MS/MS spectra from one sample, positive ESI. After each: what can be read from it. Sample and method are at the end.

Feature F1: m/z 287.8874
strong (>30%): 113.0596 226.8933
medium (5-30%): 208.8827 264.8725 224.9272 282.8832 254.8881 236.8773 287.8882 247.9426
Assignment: Reads as inorganic or metal-containing ion. Eluted at 739 s.

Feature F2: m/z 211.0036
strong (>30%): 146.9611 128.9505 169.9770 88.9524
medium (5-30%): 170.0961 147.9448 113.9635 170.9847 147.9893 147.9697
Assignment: Reads as inorganic or metal-containing ion. Eluted at 739 s.

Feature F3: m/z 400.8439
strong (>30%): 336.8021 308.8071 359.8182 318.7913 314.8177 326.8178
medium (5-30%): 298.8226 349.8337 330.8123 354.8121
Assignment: Reads as inorganic or metal-containing ion. Eluted at 740 s.

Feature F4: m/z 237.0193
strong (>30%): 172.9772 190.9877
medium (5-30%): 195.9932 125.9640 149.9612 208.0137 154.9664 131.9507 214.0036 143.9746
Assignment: Reads as inorganic or metal-containing ion. Eluted at 740 s.

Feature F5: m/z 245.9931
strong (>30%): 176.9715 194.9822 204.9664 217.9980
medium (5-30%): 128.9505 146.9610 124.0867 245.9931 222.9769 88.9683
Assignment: Reads as inorganic or metal-containing ion. Eluted at 741 s.

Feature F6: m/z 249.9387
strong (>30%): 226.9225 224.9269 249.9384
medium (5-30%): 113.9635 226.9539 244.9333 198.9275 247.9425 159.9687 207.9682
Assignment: Reads as inorganic or metal-containing ion. Eluted at 741 s.

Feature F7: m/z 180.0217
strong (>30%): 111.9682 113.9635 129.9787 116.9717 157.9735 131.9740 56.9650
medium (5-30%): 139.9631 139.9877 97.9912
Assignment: Reads as inorganic or metal-containing ion. Eluted at 743 s.

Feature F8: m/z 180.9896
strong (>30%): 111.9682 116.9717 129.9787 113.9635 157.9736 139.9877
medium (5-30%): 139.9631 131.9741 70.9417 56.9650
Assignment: Reads as inorganic or metal-containing ion. Eluted at 743 s.

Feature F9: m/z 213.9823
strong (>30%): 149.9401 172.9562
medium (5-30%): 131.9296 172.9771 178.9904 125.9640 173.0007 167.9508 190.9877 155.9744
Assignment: Reads as inorganic or metal-containing ion. Eluted at 743 s.

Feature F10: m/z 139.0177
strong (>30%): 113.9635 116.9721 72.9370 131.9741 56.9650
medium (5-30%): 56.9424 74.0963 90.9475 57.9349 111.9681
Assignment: Reads as inorganic or metal-containing ion. Eluted at 743 s.

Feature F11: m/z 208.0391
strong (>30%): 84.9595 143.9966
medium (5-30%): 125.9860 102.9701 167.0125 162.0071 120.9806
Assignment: Reads as calcium adduct ion (CaC7H10N3O2+). Eluted at 743 s.

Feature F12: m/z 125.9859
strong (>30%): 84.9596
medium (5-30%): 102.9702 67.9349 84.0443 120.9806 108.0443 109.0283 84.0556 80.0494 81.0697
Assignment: Reads as inorganic or metal-containing ion. This scan alone may not settle the call. Eluted at 744 s.

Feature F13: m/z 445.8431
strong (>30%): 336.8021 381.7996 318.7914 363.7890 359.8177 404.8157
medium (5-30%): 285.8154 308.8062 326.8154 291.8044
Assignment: Reads as inorganic or metal-containing ion. Eluted at 744 s.

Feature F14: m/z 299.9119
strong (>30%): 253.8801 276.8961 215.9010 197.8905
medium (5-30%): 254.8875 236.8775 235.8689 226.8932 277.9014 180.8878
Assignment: Reads as inorganic or metal-containing ion. Eluted at 745 s.

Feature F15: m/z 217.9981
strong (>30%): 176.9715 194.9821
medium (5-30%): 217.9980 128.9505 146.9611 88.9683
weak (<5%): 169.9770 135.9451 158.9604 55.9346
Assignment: Reads as inorganic or metal-containing ion. Eluted at 745 s.

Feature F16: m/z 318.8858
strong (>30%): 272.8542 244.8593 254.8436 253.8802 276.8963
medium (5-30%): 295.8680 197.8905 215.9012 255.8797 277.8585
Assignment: Reads as inorganic or metal-containing ion. Eluted at 745 s.

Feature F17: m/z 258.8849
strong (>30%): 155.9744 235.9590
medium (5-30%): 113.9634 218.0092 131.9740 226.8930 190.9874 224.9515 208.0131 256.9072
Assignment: Reads as inorganic or metal-containing ion. Eluted at 745 s.

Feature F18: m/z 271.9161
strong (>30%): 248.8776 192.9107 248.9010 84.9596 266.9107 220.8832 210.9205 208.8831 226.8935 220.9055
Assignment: Reads as inorganic or metal-containing ion. Eluted at 746 s.

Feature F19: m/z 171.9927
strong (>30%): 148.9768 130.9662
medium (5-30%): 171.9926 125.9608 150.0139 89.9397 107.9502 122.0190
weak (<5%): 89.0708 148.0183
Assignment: Reads as inorganic or metal-containing ion. Eluted at 746 s.

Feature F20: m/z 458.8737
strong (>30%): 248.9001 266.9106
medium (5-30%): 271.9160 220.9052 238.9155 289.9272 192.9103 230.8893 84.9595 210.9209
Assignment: Reads as inorganic or metal-containing ion. Eluted at 747 s.

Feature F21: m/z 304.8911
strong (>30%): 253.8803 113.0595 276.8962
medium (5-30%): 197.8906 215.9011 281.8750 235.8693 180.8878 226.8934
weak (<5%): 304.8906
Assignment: Reads as inorganic or metal-containing ion. Eluted at 748 s.

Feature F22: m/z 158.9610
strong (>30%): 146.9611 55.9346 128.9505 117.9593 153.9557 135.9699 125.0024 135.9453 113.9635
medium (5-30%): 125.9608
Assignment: Reads as inorganic or metal-containing ion. Eluted at 748 s.

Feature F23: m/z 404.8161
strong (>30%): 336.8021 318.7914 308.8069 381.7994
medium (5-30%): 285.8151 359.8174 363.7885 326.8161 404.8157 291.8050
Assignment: Reads as inorganic or metal-containing ion. Eluted at 748 s.

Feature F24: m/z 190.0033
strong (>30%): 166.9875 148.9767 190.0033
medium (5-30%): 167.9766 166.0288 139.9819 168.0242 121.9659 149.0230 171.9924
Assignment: Reads as inorganic or metal-containing ion. Eluted at 749 s.

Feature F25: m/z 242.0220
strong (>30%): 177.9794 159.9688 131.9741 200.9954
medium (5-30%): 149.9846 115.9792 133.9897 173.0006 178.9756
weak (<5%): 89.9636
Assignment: Reads as inorganic or metal-containing ion. Eluted at 749 s.

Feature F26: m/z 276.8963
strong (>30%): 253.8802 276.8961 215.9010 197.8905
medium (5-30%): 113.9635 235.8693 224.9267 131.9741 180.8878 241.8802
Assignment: Reads as inorganic or metal-containing ion. Eluted at 750 s.

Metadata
Acquired on: Q Exactive
Run type: blank
Method: C18 positive ESI Q Exactive Plus
Project: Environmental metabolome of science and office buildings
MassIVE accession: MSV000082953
